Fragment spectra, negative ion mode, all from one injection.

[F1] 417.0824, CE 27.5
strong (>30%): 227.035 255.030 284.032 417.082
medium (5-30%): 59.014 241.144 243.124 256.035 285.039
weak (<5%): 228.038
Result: Composition C20H17O10-; not identified further.

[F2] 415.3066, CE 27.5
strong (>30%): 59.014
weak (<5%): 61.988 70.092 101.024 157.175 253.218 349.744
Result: Likely formula C23H44O6 ([M-H]-, ion C23H43O6-).
Annotated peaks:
59.014 = C2H3O2-

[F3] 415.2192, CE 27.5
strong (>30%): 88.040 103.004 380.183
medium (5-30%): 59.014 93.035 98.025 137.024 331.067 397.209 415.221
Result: Neutral losses: H2O to 397.209, H2O + NH3 to 380.183. Low-mass fragments fit 137.024 C7H5O3-, 103.004 C3H3O4-, 98.025 C4H4NO2-, 93.035 C6H5O-, 88.040 C3H6NO2-, 59.014 C2H3O2-. Tentative formulas, best first: C18H31N4O7- (score 0.30, explains 84%).

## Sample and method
Source given for the study: Sedum alfredii
Instrument: Q Exactive
Project: Reference metabolome of Sedum alfredii, several tissues, redundant spectra removed
